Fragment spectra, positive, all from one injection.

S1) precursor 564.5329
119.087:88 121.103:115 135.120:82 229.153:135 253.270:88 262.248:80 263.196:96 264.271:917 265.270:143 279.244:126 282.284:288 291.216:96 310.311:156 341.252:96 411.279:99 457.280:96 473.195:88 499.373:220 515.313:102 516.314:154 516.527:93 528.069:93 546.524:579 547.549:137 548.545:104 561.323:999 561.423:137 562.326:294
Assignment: Ion formula probably C36H70NO3+. Some main peaks are unassigned, so the spectrum may be mixed. Elutes at 10.0 min.

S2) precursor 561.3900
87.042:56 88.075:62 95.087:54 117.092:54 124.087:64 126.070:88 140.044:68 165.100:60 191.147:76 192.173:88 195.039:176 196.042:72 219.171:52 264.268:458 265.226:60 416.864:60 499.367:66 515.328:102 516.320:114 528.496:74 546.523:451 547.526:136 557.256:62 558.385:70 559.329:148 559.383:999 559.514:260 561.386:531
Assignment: By mass alone: 124.087 C6H10N3+, 88.075 C4H10NO+. Elutes at 10.0 min.

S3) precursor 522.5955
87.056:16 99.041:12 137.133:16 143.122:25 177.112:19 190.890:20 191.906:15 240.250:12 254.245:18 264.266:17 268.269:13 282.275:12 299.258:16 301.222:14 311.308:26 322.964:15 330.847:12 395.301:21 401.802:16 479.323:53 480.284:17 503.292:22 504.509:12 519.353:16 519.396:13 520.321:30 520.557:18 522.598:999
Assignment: By mass alone: 137.133 C10H17+, 87.056 C3H7N2O+. Elutes at 10.0 min.

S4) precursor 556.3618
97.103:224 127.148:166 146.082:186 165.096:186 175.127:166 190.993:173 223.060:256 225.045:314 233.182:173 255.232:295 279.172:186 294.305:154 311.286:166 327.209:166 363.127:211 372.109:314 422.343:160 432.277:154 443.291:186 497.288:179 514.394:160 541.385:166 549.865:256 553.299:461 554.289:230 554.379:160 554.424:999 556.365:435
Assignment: Precursor loses C3H9N to 497.288. By mass alone: 127.148 C9H19+. Elutes at 10.2 min.

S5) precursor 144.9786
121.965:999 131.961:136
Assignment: Likely inorganic or metal-containing ion. A better scan would help confirm this. (p = 0.70). Elutes at 10.2 min.

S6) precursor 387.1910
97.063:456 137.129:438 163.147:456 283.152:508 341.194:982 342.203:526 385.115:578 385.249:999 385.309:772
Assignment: Ion formula probably C21H27N2O5+. A better scan would help confirm this. Elutes at 10.2 min.

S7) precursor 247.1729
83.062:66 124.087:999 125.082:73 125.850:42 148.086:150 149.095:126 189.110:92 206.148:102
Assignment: No confident match or formula. Elutes at 10.2 min.

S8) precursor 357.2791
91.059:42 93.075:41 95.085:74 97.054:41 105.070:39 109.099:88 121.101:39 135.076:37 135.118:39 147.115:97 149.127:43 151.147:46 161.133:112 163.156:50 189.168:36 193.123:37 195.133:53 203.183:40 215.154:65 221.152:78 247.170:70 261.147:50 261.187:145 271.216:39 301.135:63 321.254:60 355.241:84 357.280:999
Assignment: Ion formula probably C24H37O2+. Elutes at 10.3 min.

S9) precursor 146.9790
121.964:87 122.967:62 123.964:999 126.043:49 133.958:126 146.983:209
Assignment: Likely inorganic or metal-containing ion. (p = 0.80). Elutes at 10.3 min.

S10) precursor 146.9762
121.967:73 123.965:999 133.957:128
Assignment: Likely inorganic or metal-containing ion. (p = 0.80). Elutes at 10.4 min.

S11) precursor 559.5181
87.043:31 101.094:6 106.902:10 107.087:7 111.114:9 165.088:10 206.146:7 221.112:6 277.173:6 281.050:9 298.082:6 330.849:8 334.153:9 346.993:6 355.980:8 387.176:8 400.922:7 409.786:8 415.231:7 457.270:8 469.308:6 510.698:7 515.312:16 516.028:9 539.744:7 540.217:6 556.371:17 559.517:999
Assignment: Composition C34H68N2NaO2+; not identified further. This ion alone may not settle the call. Elutes at 10.4 min.

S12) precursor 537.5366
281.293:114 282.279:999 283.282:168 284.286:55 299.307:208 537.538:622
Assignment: Tentative formulas, best first: C34H69N2O2+ (23% of fragment height). Elutes at 10.4 min.

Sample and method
Species: Homo sapiens
Mass spectrometer: maXis impact HD
This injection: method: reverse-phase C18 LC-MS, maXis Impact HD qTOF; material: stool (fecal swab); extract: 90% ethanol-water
Data set: American Gut Phase 1 - Metabolomics
MassIVE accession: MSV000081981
